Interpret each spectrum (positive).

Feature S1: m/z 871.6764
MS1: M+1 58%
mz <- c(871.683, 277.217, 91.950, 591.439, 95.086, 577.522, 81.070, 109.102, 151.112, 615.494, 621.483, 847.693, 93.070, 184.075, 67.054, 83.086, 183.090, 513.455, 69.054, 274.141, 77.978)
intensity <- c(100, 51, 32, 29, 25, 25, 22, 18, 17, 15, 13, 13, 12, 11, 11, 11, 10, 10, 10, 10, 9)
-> Tentative composition C55H92NaO6+. Observed at 18.8 min. Collision energy 27.5.
Annotated peaks: 67.054 C5H7+; 81.070 C6H9+; 83.086 C6H11+; 93.070 C7H9+; 95.086 C7H11+; 109.102 C8H13+; 151.112 C10H15O+; 277.217 C18H29O2+; 513.455 C31H61O5+; 615.494 C37H68NaO5+; 621.483 C39H66NaO4+; 871.683 C55H92NaO6+ (precursor)

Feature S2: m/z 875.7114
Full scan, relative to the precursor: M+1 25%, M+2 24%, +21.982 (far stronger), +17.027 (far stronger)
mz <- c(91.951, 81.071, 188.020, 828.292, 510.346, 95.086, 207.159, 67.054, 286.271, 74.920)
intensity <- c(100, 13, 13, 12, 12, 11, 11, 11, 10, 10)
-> Ion formula C57H95O6+; adduct and structure open. This ion alone may not settle the call. Much of the strong signal is not assigned to this ion. Observed at 18.9 min. Collision energy 27.5.

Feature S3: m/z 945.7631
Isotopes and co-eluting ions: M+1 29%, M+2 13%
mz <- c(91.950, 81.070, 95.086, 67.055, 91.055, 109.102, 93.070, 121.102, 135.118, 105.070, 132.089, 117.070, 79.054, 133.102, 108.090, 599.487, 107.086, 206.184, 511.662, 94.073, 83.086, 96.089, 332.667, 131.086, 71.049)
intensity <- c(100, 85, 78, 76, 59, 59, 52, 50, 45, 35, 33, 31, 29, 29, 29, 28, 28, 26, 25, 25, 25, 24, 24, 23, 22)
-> Low-mass fragments fit 135.118 C10H15+, 133.102 C10H13+, 131.086 C10H11+, 121.102 C9H13+, 117.070 C9H9+, 109.102 C8H13+, 107.086 C8H11+, 105.070 C8H9+, 95.086 C7H11+, 93.070 C7H9+, 91.055 C7H7+, 83.086 C6H11+, 81.070 C6H9+, 79.054 C6H7+, 67.055 C5H7+. Possible markers: 91.055 (benzyl or tropylium). Observed at 18.8 min. Collision energy 27.5.

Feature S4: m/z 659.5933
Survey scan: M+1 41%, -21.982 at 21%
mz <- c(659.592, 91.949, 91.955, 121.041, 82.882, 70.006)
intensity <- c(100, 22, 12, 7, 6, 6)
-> Reads as inorganic or metal-containing ion. Observed at 18.9 min. Collision energy 27.5.

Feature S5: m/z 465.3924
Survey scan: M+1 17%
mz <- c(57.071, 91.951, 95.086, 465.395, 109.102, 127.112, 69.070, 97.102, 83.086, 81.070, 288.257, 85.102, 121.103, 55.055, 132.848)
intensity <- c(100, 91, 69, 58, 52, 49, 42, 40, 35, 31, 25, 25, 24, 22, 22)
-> Likely formula C29H54O5 ([M+H-H2O]+, ion C29H53O4+). Class: Glycerolipids. A better scan would help confirm this. Observed at 18.9 min. Collision energy 27.5.
Annotated peaks: 55.055 C4H7+; 57.071 C4H9+; 69.070 C5H9+; 81.070 C6H9+; 83.086 C6H11+; 85.102 C6H13+; 95.086 C7H11+; 97.102 C7H13+; 109.102 C8H13+; 121.103 C9H13+; 127.112 C8H15O+; 465.395 C29H53O4+ (precursor)

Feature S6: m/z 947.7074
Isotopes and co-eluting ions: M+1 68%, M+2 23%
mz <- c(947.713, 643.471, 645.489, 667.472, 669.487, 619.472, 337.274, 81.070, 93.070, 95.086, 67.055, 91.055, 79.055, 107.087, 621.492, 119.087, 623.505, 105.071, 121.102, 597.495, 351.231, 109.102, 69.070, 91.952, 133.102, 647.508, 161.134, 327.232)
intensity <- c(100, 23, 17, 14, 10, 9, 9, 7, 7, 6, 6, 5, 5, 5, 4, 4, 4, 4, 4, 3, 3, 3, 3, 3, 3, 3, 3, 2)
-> Tentative composition C61H96NaO6+. Observed at 18.9 min. Collision energy 27.5.
Annotated peaks: 67.055 C5H7+; 69.070 C5H9+; 79.055 C6H7+; 81.070 C6H9+; 91.055 C7H7+; 93.070 C7H9+; 95.086 C7H11+; 105.071 C8H9+; 107.087 C8H11+; 109.102 C8H13+; 119.087 C9H11+; 121.102 C9H13+; 133.102 C10H13+; 161.134 C12H17+; 947.713 C61H96NaO6+ (precursor)

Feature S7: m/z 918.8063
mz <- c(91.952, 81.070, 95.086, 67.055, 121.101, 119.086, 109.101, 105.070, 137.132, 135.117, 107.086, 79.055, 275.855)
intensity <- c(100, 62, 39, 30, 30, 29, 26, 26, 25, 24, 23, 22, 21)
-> Tentative composition C57H106NO7+. The selected precursor is its M+2 isotope peak. The spectrum may be mixed. Observed at 18.9 min. Collision energy 27.5.

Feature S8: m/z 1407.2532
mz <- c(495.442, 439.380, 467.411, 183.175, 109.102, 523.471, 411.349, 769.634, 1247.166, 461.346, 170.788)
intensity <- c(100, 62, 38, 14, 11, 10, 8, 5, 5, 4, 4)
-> Tentative composition C86H168NO12+. Observed at 18.8 min. Collision energy 27.5.
Annotated peaks: 109.102 C8H13+; 183.175 C12H23O+; 411.349 C25H47O4+; 439.380 C27H51O4+; 467.411 C29H55O4+; 495.442 C31H59O4+

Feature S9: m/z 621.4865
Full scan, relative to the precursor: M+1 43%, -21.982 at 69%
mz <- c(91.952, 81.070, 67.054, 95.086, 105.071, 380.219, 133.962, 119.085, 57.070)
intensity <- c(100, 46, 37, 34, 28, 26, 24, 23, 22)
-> Tentative composition C39H66NaO4+. This ion alone may not settle the call. Observed at 18.9 min. Collision energy 27.5.
Annotated peaks: 57.070 C4H9+; 67.054 C5H7+; 81.070 C6H9+; 95.086 C7H11+; 105.071 C8H9+; 119.085 C9H11+

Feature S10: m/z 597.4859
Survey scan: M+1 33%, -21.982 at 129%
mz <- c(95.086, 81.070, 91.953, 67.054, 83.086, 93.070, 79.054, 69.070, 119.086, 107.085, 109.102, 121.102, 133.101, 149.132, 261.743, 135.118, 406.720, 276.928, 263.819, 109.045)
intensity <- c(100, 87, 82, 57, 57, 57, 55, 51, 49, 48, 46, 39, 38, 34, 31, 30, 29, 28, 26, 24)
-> Low-mass fragments fit 135.118 C10H15+, 121.102 C9H13+, 119.086 C9H11+, 109.102 C8H13+, 95.086 C7H11+, 93.070 C7H9+, 83.086 C6H11+, 81.070 C6H9+, 79.054 C6H7+, 69.070 C5H9+, 67.054 C5H7+. Observed at 18.8 min. Collision energy 27.5.

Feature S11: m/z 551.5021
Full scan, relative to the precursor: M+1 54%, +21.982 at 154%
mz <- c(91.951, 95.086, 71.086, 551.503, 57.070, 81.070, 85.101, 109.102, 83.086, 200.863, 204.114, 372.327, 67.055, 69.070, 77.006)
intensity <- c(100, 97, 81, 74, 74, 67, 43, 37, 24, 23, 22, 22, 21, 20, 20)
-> Ion formula C35H67O4+; adduct and structure open. Observed at 18.9 min. Collision energy 27.5.
Annotated peaks: 57.070 C4H9+; 67.055 C5H7+; 69.070 C5H9+; 71.086 C5H11+; 81.070 C6H9+; 83.086 C6H11+; 85.101 C6H13+; 95.086 C7H11+; 109.102 C8H13+; 551.503 C35H67O4+ (precursor)

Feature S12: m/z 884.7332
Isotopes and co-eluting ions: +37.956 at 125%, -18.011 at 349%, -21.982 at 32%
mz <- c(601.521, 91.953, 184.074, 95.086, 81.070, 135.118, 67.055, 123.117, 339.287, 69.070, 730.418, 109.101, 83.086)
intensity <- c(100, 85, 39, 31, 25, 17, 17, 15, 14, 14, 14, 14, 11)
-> Low-mass fragments fit 135.118 C10H15+, 109.101 C8H13+, 95.086 C7H11+, 83.086 C6H11+, 81.070 C6H9+, 69.070 C5H9+, 67.055 C5H7+. Observed at 18.8 min. Collision energy 27.5.

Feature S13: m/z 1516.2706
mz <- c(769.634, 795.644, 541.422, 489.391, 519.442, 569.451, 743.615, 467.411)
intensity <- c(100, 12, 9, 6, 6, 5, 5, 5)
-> Ion formula C94H172NaO12+; adduct and structure open. This ion alone may not settle the call. Much of the strong signal is not assigned to this ion. Observed at 18.8 min. Collision energy 27.5.

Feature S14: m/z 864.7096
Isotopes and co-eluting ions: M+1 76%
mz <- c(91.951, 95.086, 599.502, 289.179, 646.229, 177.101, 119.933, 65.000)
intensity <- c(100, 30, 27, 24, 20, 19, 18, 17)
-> Tentative composition C55H94NO6+. A better scan would help confirm this. Much of the strong signal is not assigned to this ion. Observed at 18.8 min. Collision energy 27.5.

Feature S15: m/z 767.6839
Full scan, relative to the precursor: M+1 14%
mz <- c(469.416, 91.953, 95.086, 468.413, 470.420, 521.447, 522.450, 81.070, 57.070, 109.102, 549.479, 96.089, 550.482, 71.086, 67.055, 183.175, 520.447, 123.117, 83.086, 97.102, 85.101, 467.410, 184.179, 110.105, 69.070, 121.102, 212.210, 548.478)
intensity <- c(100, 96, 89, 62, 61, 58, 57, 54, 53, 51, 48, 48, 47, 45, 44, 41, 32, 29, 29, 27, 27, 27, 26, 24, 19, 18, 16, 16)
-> Tentative composition C46H91N2O6+. This ion alone may not settle the call. Observed at 18.8 min. Collision energy 27.5.
Annotated peaks: 57.070 C4H9+; 67.055 C5H7+; 69.070 C5H9+; 71.086 C5H11+; 81.070 C6H9+; 83.086 C6H11+; 85.101 C6H13+; 95.086 C7H11+; 97.102 C7H13+; 109.102 C8H13+; 121.102 C9H13+; 123.117 C9H15+; 183.175 C12H23O+; 467.410 C29H55O4+; 470.420 C28H56NO4+; 522.450 C32H60NO4+; 550.482 C34H64NO4+

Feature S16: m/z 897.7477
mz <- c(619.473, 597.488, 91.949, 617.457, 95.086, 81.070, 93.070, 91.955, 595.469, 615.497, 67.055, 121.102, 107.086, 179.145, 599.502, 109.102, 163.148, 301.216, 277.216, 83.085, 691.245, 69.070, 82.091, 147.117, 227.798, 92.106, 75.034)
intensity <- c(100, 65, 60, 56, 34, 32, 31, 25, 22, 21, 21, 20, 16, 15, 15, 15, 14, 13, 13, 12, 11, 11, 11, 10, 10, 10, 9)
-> Ion formula C55H102NaO7+; adduct and structure open. The spectrum may be mixed. Observed at 18.9 min. Collision energy 27.5.
Annotated peaks: 67.055 C5H7+; 69.070 C5H9+; 81.070 C6H9+; 83.085 C6H11+; 93.070 C7H9+; 95.086 C7H11+; 107.086 C8H11+; 109.102 C8H13+; 121.102 C9H13+; 147.117 C11H15+; 163.148 C12H19+; 179.145 C12H19O+; 595.469 C37H64NaO4+; 597.488 C37H66NaO4+

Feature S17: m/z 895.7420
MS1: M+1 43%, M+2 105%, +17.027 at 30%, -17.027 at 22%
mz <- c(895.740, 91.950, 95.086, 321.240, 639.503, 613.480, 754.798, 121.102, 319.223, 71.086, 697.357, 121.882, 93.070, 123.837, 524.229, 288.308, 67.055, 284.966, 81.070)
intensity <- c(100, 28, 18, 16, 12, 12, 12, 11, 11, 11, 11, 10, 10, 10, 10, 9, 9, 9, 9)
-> Ion formula C55H100NaO7+; adduct and structure open. Class: Glycerolipids. A better scan would help confirm this. Observed at 18.9 min. Collision energy 27.5.
Annotated peaks: 67.055 C5H7+; 71.086 C5H11+; 81.070 C6H9+; 93.070 C7H9+; 95.086 C7H11+; 121.102 C9H13+; 319.223 C18H32NaO3+; 321.240 C18H34NaO3+; 639.503 C39H68NaO5+; 895.740 C55H100NaO7+ (precursor)

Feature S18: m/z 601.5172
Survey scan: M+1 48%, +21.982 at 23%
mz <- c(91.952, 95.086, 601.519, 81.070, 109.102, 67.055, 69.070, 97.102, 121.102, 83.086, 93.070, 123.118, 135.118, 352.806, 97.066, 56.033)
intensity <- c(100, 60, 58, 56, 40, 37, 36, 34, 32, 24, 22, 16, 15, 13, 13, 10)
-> Tentative composition C39H69O4+. This spectrum alone may not be enough to confirm it. Observed at 18.8 min. Collision energy 27.5.
Annotated peaks: 67.055 C5H7+; 69.070 C5H9+; 81.070 C6H9+; 83.086 C6H11+; 93.070 C7H9+; 95.086 C7H11+; 97.066 C6H9O+; 97.102 C7H13+; 109.102 C8H13+; 121.102 C9H13+; 123.118 C9H15+; 135.118 C10H15+; 601.519 C39H69O4+ (precursor)

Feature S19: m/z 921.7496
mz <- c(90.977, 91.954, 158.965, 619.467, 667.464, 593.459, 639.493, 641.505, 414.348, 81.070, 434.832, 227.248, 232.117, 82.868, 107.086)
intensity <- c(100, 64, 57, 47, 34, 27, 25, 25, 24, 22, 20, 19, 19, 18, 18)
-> Tentative composition C57H102NaO7+. A better scan would help confirm this. The spectrum may be mixed. Observed at 18.8 min. Collision energy 27.5.

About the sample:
Instrument: Thermo Q Exactive Orbitrap
Sample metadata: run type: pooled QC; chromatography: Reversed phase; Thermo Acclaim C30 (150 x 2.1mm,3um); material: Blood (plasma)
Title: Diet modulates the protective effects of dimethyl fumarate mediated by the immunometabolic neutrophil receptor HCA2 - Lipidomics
